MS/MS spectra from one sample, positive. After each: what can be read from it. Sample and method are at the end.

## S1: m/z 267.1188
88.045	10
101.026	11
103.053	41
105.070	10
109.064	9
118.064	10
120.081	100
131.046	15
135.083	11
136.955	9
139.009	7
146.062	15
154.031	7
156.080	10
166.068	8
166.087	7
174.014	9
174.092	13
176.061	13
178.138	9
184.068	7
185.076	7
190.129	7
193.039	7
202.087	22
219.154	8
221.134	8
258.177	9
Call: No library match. No formula scored well. Small ions: 118.064 C8H8N+, 105.070 C8H9+, 103.053 C8H7+. RT = 2.9 min

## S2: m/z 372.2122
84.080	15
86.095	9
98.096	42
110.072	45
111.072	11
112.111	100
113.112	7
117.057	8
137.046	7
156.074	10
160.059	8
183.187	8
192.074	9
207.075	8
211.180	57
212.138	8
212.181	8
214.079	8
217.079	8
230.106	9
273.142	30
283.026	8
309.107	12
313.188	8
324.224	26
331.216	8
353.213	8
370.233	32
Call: Best ion formula, uncertain: C17H30N3O6+. This ion alone may not settle the call. Estimated probability 0.57. RT = 2.8 min.
Annotated peaks: 84.080: C5H10N+ | 86.095: C5H12N+ | 98.096: C6H12N+ | 112.111: C7H14N+ | 160.059: C6H10NO4+ | 211.180: C12H23N2O+ | 212.138: C10H18N3O2+ | 273.142: C12H21N2O5+

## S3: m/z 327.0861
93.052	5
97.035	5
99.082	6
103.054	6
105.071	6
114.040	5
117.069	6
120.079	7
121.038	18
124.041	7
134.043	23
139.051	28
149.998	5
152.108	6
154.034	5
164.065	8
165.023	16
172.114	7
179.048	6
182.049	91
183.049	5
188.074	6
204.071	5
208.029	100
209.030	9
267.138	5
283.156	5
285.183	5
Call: [M+H]+ of C11H14N6O4S, probably CSc1nc(NC(=O)NC(C(=O)O)C(C)O)c2[nH]cnc2n1. Estimated probability 0.70. RT = 2.7 min.
Candidates for C11H14N6O4S [M+H]+, with the chance of each: CSc1nc(NC(=O)NC(C(=O)O)C(C)O)c2[nH]cnc2n1, p=70% | not listed, p=30%
Annotated peaks: 124.041: C3H10NO2S+ | 165.023: C8H7NOS+• | 179.048: C5H11N2O3S+ | 182.049: C6H8N5S+ (piece *Nc1nc(SC)nc2nc[nH]c12) | 188.074: C8H14NO2S+ | 204.071: C5H10N5O4+ | 208.029: C9H8N2O2S+•

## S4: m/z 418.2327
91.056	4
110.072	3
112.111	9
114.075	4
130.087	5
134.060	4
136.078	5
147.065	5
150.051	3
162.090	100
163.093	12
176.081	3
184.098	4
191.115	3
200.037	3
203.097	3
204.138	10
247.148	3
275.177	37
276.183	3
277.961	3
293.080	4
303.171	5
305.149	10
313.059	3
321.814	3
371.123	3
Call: Likely formula C22H31N3O5 ([M+H]+, ion C22H32N3O5+). Estimated probability 0.77. RT = 3.1 min.
Annotated peaks: 112.111: C7H14N+ | 130.087: C6H12NO2+ | 147.065: C6H11O4+ | 162.090: C10H12NO+ | 204.138: C13H18NO+ | 275.177: C21H23+ | 305.149: C16H21N2O4+

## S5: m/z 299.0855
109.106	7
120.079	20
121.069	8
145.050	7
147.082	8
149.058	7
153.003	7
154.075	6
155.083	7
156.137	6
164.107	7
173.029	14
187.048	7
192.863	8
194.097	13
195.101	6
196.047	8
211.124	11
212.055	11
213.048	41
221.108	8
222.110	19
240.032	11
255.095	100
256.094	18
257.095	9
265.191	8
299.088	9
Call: Best ion formula, uncertain: C16H15N2O2S+. A better scan would help confirm this. Estimated probability 0.70. RT = 3.1 min.
Annotated peaks: 149.058: C9H9O2+ | 173.029: C10H7NS+• | 194.097: C14H12N+ | 213.048: C12H9N2S+ | 255.095: C15H15N2S+

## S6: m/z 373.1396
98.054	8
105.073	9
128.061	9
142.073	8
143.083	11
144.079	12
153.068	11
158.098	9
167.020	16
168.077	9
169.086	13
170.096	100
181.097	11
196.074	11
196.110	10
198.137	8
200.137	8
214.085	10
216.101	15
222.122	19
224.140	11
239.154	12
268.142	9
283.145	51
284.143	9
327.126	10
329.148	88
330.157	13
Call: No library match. No formula scored well. Neutral losses: CO2 to 329.148. Small ions: 170.096 C12H12N+, 169.086 C9H13O3+. RT = 1.3 min

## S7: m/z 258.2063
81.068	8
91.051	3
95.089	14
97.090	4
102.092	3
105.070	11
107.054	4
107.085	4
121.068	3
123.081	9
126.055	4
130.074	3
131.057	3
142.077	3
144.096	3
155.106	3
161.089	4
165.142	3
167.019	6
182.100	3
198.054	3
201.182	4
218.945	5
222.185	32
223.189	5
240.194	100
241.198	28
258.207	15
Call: Likely formula C14H27NO3 ([M+H]+, ion C14H28NO3+). A better scan would help confirm this. Estimated probability 0.73. RT = 2.9 min.
Annotated peaks: 105.070: C8H9+ | 126.055: C6H8NO2+ | 222.185: C14H24NO+ | 240.194: C14H26NO2+ | 258.207: C14H28NO3+ (precursor)

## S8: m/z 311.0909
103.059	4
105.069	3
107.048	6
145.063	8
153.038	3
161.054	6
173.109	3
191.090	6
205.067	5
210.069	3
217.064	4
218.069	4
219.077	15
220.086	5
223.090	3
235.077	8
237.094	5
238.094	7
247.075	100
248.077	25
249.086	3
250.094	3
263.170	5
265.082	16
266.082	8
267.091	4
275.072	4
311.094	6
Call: Likely formula C18H14O5 ([M+H]+, ion C18H15O5+). A better scan would help confirm this. Estimated probability 0.82. RT = 3.4 min.
Annotated peaks: 107.048: C7H7O+ | 247.075: C17H11O2+

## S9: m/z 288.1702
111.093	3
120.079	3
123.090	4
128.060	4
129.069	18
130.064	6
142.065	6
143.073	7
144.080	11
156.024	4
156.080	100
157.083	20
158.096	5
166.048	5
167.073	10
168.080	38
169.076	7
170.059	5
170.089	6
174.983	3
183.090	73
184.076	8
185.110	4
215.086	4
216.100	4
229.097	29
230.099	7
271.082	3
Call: Best ion formula, uncertain: C16H22N3O2+. Estimated probability 0.62. RT = 2.6 min.
Annotated peaks: 129.069: C10H9+ | 130.064: C9H8N+ | 142.065: C10H8N+ | 144.080: C10H10N+ | 156.080: C11H10N+ | 158.096: C11H12N+ | 168.080: C12H10N+ | 169.076: C11H9N2+ | 170.059: C11H8NO+ | 183.090: C12H11N2+ | 184.076: C12H10NO+ | 229.097: C13H13N2O2+

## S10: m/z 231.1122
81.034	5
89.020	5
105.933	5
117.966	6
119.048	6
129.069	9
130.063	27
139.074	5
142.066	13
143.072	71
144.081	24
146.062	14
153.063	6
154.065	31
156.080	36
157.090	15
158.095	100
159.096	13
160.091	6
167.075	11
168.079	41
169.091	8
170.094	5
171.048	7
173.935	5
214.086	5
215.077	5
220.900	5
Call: [M+H]+ of C13H14N2O2, probably Tetrahydroharman-3-carboxylic acid, CC1NC(C(=O)O)Cc2c1[nH]c1ccccc21. A better scan would help confirm this. Estimated probability 0.80. RT = 1.7 min.
Candidates for C13H14N2O2 [M+H]+, with the chance of each: Tetrahydroharman-3-carboxylic acid, CC1NC(C(=O)O)Cc2c1[nH]c1ccccc21, p=80% | not listed, p=20%
Annotated peaks: 81.034: C5H5O+ | 119.048: C8H7O+ | 129.069: C10H9+ | 143.072: C10H9N+• | 154.065: C11H8N+ | 156.080: C11H10N+ | 158.095: C11H12N+ | 214.086: C13H12NO2+

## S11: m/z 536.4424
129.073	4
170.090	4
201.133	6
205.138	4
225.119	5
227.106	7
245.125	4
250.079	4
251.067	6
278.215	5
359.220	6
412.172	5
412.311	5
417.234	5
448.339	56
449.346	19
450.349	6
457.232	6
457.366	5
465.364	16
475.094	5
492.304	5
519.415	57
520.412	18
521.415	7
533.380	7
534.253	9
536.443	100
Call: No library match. Ranked ion formulas (unconfirmed): C31H58N3O4+ (score 0.64, explains 52%). Under C31H58N3O4+: main product ions: 519.415 C31H55N2O4+, 465.364 C27H49N2O4+, 457.366 C30H49O3+, 448.339 C27H46NO4+, 227.106 C15H15O2+. Neutral losses: NH3 to 519.415. RT = 3.6 min

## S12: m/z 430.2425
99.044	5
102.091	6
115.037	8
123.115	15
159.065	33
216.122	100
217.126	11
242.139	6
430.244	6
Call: [M+H]+ of C21H35NO8, probably COC(=O)CCC(=O)OCCN1C(C)(C)CC(OC(=O)CCC(=O)OC)CC1(C)C. Class: Carboxylic acids and derivatives. Estimated probability 0.76. RT = 3.4 min.
Candidates for C21H35NO8 [M+H]+, with the chance of each: COC(=O)CCC(=O)OCCN1C(C)(C)CC(OC(=O)CCC(=O)OC)CC1(C)C, p=76% | not listed, p=24%
Annotated peaks: 99.044: C5H7O2+ | 102.091: C5H12NO+ | 159.065: C7H11O4+ (piece *CCOC(=O)CCC(=O)OC) | 216.122: C10H18NO4+ | 430.244: C21H36NO8+ (precursor)

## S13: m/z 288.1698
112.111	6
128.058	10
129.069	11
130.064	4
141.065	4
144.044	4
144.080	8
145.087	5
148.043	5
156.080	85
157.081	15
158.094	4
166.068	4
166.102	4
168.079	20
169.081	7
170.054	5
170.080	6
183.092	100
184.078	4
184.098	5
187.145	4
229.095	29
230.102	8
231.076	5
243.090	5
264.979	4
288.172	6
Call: Likely formula C16H21N3O2 ([M+H]+, ion C16H22N3O2+). A better scan would help confirm this. Estimated probability 0.80. RT = 2.0 min.
Annotated peaks: 129.069: C10H9+ | 144.044: C9H6NO+ | 144.080: C10H10N+ | 156.080: C11H10N+ | 168.079: C12H10N+ | 183.092: C12H11N2+ | 229.095: C13H13N2O2+ | 288.172: C16H22N3O2+ (precursor)

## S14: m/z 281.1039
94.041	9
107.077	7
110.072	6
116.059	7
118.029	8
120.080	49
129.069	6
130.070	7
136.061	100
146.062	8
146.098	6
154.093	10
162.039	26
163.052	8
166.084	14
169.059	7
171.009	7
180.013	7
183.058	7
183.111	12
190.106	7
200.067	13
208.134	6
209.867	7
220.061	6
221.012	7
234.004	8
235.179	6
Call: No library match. No formula scored well. Small ions: 129.069 C10H9+, 120.080 C8H10N+. RT = 0.9 min

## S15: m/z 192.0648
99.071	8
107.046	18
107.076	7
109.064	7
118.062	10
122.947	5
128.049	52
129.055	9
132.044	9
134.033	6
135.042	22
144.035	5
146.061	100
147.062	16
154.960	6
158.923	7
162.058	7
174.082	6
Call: Ion formula C10H10NO3+; adduct and structure open. A better scan would help confirm this. RT = 2.3 min

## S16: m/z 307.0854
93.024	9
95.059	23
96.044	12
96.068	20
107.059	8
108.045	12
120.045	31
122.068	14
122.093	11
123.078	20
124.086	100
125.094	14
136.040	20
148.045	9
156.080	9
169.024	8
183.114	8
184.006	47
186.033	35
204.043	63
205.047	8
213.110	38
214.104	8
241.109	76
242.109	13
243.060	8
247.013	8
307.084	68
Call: Tentatively Cc1cc(C)nc(NS(=O)(=O)c2ccc(NC=O)cc2)n1 (C13H14N4O3S, [M+H]+). Class: Benzene and substituted derivatives. Estimated probability 0.69. RT = 2.6 min.
Candidates for C13H14N4O3S [M+H]+, with the chance of each: Cc1cc(C)nc(NS(=O)(=O)c2ccc(NC=O)cc2)n1, p=69% | not listed, p=31%
Annotated peaks: 95.059: C5H7N2+ | 96.044: C5H6NO+ | 108.045: C6H6NO+ | 123.078: C6H9N3+• | 124.086: C6H10N3+ | 156.080: C11H10N+ | 184.006: C7H6NO3S+ | 186.033: C6H8N3O2S+ | 204.043: C6H10N3O3S+ | 241.109: C13H13N4O+ | 307.084: C13H15N4O3S+ (precursor)

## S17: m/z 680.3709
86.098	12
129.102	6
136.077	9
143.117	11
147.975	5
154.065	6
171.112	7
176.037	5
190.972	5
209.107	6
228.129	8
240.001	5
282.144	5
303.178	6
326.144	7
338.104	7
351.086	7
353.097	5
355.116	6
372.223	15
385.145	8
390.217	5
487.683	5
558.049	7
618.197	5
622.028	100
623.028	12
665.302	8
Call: Best ion formula, uncertain: C30H50N9O9+. This spectrum alone may not be enough to confirm it. Much of the strong signal is not assigned to this ion. RT = 3.4 min

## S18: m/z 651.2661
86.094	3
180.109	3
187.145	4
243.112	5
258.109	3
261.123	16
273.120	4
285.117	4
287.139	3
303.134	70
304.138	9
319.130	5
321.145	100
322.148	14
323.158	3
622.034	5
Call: Best ion formula, uncertain: C33H39N4O10+. Estimated probability 0.64. RT = 3.4 min.
Annotated peaks: 243.112: C14H15N2O2+ | 261.123: C14H17N2O3+ | 303.134: C16H19N2O4+ | 321.145: C16H21N2O5+

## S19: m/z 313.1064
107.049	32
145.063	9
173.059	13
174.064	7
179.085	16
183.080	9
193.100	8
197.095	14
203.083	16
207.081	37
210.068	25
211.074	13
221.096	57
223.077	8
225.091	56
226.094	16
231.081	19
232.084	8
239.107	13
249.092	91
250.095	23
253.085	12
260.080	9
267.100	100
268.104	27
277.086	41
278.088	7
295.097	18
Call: Likely formula C18H16O5 ([M+H]+, ion C18H17O5+). Estimated probability 0.89. RT = 3.7 min.
Annotated peaks: 107.049: C7H7O+ | 145.063: C10H9O+ | 173.059: C11H9O2+ | 179.085: C14H11+ | 183.080: C13H11O+ | 193.100: C15H13+ | 197.095: C14H13O+ | 207.081: C15H11O+ | 211.074: C14H11O2+ | 221.096: C16H13O+ | 225.091: C15H13O2+ | 239.107: C16H15O2+ | 253.085: C16H13O3+ | 267.100: C17H15O3+ | 295.097: C18H15O4+

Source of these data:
Organism or sample type: Mus musculus
Instrument: impact
Extract: methanol-water (1:1)
Health: healthy
Material: caecum tissue
Method: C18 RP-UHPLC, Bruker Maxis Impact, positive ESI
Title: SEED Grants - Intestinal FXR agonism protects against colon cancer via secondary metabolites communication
